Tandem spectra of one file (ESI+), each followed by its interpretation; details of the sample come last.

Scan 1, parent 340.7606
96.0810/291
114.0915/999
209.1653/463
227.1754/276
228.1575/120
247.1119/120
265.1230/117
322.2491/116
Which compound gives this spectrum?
Small ions: 114.0915 C6H12NO+, 96.0810 C6H10N+. It comes off at 212 s.

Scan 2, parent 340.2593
96.0810/291 [C6H10N+]
114.0915/999 [C6H12NO+]
209.1653/463 [C12H21N2O+ (C6H13NO2 lost)]
227.1754/276 [C12H23N2O2+ (C6H11NO lost)]
228.1575/120
247.1119/120
265.1230/117
322.2491/116 [C18H32N3O2+ (H2O lost)]
Best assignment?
[M+H]+ of C18H33N3O3; best candidate, uncertain: O=C1CCCCCNC(=O)CCCCCNC(=O)CCCCCN1. It comes off at 212 s.
Chance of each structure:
  O=C1CCCCCNC(=O)CCCCCNC(=O)CCCCCN1 as [M+H]+: 0.69
  6-[6-(6-aminohexanoylamino)hexanoylamino]hexanoic acid, NCCCCCC(=O)NCCCCCC(=O)NCCCCCC(=O)O as [M+H-H2O]+: 0.05
  other: 0.26

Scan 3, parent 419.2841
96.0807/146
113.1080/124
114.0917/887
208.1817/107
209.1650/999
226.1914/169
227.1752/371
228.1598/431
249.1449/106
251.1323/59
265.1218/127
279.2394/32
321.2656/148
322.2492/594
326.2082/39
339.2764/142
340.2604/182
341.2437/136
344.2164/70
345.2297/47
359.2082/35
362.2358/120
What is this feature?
Small ions: 114.0917 C6H12NO+, 113.1080 C6H13N2+, 96.0807 C6H10N+. It comes off at 218 s.

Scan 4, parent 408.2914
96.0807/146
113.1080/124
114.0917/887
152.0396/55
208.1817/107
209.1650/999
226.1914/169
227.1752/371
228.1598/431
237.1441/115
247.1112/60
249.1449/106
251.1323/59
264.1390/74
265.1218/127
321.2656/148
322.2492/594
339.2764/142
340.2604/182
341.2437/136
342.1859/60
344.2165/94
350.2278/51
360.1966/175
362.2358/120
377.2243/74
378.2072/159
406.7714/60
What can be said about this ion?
Small ions: 114.0917 C6H12NO+, 113.1080 C6H13N2+, 96.0807 C6H10N+. It comes off at 218 s.

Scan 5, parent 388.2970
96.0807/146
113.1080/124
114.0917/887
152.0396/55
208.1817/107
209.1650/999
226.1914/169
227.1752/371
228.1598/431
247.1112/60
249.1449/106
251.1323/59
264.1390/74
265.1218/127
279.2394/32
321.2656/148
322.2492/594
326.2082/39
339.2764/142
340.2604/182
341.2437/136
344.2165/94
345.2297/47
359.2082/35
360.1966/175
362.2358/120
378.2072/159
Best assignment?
Small ions: 114.0917 C6H12NO+, 113.1080 C6H13N2+, 96.0807 C6H10N+. It comes off at 218 s.

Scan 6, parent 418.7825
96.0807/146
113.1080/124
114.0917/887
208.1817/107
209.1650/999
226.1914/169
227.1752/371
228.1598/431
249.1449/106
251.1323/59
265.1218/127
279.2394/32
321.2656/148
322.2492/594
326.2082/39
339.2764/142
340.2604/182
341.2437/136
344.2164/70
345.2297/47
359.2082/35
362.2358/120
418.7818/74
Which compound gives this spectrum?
Small ions: 114.0917 C6H12NO+, 113.1080 C6H13N2+, 96.0807 C6H10N+. It comes off at 218 s.

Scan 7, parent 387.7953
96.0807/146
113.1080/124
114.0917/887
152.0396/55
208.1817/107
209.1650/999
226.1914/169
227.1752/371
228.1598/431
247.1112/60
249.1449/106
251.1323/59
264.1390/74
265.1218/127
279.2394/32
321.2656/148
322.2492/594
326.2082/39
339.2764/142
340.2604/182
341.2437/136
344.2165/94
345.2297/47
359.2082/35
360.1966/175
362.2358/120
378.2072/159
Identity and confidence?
Small ions: 114.0917 C6H12NO+, 113.1080 C6H13N2+, 96.0807 C6H10N+. It comes off at 218 s.

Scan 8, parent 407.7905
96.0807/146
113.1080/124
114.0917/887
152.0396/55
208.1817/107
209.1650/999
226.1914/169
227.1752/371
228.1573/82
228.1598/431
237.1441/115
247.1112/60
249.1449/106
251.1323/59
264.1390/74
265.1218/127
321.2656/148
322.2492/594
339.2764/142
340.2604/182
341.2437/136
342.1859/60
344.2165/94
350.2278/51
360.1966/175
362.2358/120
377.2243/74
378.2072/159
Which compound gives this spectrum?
Small ions: 114.0917 C6H12NO+, 113.1080 C6H13N2+, 96.0807 C6H10N+. It comes off at 218 s.

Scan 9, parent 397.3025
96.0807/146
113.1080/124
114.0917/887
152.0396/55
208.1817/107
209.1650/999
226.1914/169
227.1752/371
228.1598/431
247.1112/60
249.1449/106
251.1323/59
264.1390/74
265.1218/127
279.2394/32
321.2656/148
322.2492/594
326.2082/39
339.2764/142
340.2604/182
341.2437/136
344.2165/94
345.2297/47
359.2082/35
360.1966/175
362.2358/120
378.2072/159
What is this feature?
Small ions: 114.0917 C6H12NO+, 113.1080 C6H13N2+, 96.0807 C6H10N+. It comes off at 218 s.

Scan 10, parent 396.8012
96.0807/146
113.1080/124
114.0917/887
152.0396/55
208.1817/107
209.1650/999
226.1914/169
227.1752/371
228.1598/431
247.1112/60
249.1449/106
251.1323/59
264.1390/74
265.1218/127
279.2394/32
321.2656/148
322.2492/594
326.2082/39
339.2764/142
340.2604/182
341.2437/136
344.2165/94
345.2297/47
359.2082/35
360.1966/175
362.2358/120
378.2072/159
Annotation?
Small ions: 114.0917 C6H12NO+, 113.1080 C6H13N2+, 96.0807 C6H10N+. It comes off at 218 s.

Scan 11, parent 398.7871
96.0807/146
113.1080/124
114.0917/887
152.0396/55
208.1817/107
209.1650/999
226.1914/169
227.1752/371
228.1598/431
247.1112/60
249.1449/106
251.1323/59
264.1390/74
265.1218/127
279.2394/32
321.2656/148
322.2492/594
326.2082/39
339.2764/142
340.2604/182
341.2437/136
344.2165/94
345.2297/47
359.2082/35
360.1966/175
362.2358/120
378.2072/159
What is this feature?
Small ions: 114.0917 C6H12NO+, 113.1080 C6H13N2+, 96.0807 C6H10N+. It comes off at 218 s.

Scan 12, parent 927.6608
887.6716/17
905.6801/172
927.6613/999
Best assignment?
The ion is C48H88N8NaO8+. This ion alone may not settle the call. It comes off at 223 s.

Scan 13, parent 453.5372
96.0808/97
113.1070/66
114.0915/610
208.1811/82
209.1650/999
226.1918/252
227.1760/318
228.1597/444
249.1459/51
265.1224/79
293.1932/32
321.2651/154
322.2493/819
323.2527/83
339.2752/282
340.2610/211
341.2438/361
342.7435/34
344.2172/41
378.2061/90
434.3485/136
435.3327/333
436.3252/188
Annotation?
Small ions: 114.0915 C6H12NO+, 113.1070 C6H13N2+, 96.0808 C6H10N+. It comes off at 223 s.

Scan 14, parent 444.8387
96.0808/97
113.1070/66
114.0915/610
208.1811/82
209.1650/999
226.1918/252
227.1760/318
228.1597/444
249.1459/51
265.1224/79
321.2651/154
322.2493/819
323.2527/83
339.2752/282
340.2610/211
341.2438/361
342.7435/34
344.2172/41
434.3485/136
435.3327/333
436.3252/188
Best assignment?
Small ions: 114.0915 C6H12NO+, 113.1070 C6H13N2+, 96.0808 C6H10N+. It comes off at 223 s.

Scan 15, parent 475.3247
96.0808/97 [C6H10N+]
113.1070/66 [C6H13N2+]
114.0915/610 [C6H12NO+]
208.1811/82 [C12H22N3+]
209.1650/999 [C12H21N2O+]
226.1918/252 [C12H24N3O+]
227.1760/318
228.1597/444 [C12H22NO3+]
249.1459/51 [C13H22NaO3+]
321.2651/154 [C18H33N4O+ (C6H11NaO3 lost)]
322.2493/819
323.2527/83
339.2752/282
340.2610/211
341.2438/361
342.7435/34
344.2172/41
434.3485/136
435.3327/333
436.3252/188
452.3604/255
453.3457/305
454.3364/89
455.3299/45
457.3118/59
458.3029/63
471.3533/34
475.3244/919 [C24H44N4NaO4+ (precursor)]
Annotation?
Likely O=C1CCCCCNC(=O)CCCCCNC(=O)CCCCCNC(=O)CCCCCN1 (C24H44N4O4, [M+Na]+). This ion alone may not settle the call. It comes off at 223 s.

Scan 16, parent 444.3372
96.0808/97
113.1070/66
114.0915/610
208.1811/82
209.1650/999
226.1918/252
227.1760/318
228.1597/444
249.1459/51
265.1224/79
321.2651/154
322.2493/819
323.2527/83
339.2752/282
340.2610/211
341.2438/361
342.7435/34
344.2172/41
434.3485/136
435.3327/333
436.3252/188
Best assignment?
Small ions: 114.0915 C6H12NO+, 113.1070 C6H13N2+, 96.0808 C6H10N+. It comes off at 223 s.

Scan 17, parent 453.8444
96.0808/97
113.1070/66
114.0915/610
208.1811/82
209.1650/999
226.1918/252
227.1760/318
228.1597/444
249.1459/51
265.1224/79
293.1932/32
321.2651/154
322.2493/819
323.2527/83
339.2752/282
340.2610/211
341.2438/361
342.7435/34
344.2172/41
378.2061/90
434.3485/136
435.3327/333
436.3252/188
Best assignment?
Small ions: 114.0915 C6H12NO+, 113.1070 C6H13N2+, 96.0808 C6H10N+. It comes off at 223 s.

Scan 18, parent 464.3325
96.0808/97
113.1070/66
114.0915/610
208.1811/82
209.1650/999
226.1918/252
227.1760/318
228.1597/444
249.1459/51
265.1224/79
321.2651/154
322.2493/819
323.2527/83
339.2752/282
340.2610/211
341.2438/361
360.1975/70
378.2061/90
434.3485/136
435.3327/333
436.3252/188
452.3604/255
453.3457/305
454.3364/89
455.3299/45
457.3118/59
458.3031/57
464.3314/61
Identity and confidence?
Small ions: 114.0915 C6H12NO+, 113.1070 C6H13N2+, 96.0808 C6H10N+. It comes off at 223 s.

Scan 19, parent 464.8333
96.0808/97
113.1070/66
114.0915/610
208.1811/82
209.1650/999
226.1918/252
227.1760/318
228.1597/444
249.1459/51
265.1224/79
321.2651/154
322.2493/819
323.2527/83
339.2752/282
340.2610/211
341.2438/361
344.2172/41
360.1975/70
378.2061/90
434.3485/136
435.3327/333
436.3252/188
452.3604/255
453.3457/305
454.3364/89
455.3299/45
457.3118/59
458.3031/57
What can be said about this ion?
Small ions: 114.0915 C6H12NO+, 113.1070 C6H13N2+, 96.0808 C6H10N+. It comes off at 223 s.

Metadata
Species: Bacillus
Acquired on: Waters Vion IMS QTof
Sample metadata: extract: ethyl acetate; strain: Bacillus phylogenetic group B2; material: fermentation broth supernatant; chromatography: Reversed phase; ACQUITY UPLC BEH C18 (50 x 2.1mm,1.7um)
Data set: Metabolomics and Molecular Networking-Guided Screening of Bacillus-Derived Bioactive Compounds Against a Highly Lethal Vibrio Species
Accession: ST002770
